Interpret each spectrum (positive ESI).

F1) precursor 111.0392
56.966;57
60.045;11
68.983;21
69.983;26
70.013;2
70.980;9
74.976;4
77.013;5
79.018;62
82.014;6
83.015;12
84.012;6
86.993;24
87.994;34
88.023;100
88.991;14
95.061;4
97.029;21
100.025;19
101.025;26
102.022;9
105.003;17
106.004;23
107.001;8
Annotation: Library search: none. Formula: undetermined. RT = 1.3 min

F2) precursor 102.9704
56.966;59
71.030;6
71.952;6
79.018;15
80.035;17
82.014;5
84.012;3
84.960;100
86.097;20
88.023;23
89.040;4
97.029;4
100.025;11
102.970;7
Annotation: Probably not a sample metabolite as such: calcium adduct ion, CaC2H2NNa+. (p = 0.53). RT = 1.3 min

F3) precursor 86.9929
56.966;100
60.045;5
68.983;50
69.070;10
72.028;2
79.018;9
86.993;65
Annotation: Likely inorganic or metal-containing ion. (p = 0.80). RT = 1.3 min

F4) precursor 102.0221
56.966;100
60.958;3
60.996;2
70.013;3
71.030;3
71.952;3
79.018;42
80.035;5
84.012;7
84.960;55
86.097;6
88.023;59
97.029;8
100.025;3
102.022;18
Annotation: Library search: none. Formula: undetermined. Losses from the precursor: C2H7N to 56.966. RT = 1.3 min

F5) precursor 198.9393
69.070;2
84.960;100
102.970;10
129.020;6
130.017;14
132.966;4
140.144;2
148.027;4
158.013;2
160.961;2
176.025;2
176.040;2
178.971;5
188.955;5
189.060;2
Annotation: Likely inorganic or metal-containing ion. (p = 0.80). RT = 1.3 min

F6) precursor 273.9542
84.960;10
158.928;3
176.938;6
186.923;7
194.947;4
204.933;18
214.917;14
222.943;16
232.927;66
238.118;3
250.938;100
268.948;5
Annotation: Likely inorganic or metal-containing ion. (p = 0.80). RT = 1.3 min

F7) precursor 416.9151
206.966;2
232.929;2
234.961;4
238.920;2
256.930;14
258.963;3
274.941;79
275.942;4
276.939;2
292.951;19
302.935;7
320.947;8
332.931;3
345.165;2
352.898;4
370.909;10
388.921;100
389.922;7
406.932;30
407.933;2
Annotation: Likely inorganic or metal-containing ion. (p = 0.80). RT = 1.3 min

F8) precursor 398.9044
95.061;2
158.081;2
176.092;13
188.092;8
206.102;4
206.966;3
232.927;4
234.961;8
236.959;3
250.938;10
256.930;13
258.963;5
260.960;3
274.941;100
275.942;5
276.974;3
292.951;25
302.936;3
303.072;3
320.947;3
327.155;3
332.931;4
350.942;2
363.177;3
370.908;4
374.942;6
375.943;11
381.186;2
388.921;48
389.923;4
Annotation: Likely inorganic or metal-containing ion. (p = 0.80). RT = 1.3 min

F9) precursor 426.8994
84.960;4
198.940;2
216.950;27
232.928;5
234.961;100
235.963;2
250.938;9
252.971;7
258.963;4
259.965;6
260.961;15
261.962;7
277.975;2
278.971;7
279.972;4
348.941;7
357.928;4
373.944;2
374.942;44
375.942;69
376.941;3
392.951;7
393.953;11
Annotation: Likely inorganic or metal-containing ion. (p = 0.80). RT = 1.3 min

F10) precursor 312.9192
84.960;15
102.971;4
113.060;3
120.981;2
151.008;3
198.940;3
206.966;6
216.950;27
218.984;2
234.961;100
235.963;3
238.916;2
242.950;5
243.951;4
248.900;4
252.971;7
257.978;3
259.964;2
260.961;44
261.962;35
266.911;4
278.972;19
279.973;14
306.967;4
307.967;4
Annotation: Likely inorganic or metal-containing ion. (p = 0.80). RT = 1.3 min

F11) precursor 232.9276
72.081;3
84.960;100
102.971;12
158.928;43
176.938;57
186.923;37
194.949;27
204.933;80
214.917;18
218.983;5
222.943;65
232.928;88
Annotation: Likely inorganic or metal-containing ion. (p = 0.80). RT = 1.3 min

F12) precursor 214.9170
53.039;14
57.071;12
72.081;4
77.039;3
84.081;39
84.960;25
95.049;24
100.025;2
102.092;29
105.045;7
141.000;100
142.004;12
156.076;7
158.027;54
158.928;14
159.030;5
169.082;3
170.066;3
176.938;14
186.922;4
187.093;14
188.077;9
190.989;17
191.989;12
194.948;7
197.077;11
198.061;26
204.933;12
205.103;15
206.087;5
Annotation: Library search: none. Formula: undetermined. RT = 1.3 min

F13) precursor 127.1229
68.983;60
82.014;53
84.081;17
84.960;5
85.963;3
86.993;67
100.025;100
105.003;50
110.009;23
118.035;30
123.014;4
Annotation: Ion formula probably C7H15N2+. Another ion of the same compound would help confirm this. Much of the strong signal is not assigned to this ion. RT = 1.3 min

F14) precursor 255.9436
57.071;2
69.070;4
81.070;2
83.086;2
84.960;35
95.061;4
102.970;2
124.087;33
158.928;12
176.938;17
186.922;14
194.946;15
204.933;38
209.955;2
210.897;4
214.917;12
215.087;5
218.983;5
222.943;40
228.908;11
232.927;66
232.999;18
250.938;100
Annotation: Likely inorganic or metal-containing ion. (p = 0.80). RT = 1.3 min

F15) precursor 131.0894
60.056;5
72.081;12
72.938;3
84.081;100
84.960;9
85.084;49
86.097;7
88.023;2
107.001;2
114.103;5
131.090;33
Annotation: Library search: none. Formula: undetermined. RT = 1.3 min

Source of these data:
Species: Mus musculus
Treatment: high-fat diet
Dataset: The effect of Hyperoside in High-fat Fed mus on Metabolism
